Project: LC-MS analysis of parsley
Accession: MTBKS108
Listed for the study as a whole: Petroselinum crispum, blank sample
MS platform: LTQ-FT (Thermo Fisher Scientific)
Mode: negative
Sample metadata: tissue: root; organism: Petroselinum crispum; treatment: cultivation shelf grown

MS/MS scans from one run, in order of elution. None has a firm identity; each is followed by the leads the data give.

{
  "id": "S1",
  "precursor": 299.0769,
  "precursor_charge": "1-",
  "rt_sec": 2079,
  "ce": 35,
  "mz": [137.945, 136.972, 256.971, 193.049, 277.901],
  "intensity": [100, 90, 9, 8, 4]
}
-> Best ion formula, uncertain: C13H15O8-. Possibly formed in the source. Much of the strong signal is not assigned to this ion.

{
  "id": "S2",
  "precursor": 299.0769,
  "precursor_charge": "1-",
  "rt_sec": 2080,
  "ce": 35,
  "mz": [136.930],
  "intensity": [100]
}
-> Best ion formula, uncertain: C13H15O8-. Possibly formed in the source. Much of the strong signal is not assigned to this ion.

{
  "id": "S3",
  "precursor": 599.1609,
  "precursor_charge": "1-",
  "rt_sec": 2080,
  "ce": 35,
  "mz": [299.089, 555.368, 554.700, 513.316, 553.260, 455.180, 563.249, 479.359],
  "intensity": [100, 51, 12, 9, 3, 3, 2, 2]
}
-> Best ion formula, uncertain: C26H31O16-. This scan alone may not settle the call.

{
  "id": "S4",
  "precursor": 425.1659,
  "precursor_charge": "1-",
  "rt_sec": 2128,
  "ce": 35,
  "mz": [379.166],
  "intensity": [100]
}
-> Best ion formula, uncertain: C17H29O12-.

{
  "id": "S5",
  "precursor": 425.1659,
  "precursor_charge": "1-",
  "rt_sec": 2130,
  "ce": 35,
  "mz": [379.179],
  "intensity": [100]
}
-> Best ion formula, uncertain: C17H29O12-. This scan alone may not settle the call. Much of the strong signal is not assigned to this ion.

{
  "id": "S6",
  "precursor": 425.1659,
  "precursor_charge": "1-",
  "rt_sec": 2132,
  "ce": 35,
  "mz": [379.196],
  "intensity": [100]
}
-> Best ion formula, uncertain: C17H29O12-. This scan alone may not settle the call. Much of the strong signal is not assigned to this ion.

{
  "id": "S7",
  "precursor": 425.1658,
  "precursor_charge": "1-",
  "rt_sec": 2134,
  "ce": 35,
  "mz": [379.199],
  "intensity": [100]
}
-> Best ion formula, uncertain: C17H29O12-. This scan alone may not settle the call. Much of the strong signal is not assigned to this ion.

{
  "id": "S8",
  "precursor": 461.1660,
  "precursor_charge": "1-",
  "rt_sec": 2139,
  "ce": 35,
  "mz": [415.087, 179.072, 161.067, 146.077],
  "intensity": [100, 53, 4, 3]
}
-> Best ion formula, uncertain: C20H29O12-. This scan alone may not settle the call. Much of the strong signal is not assigned to this ion.
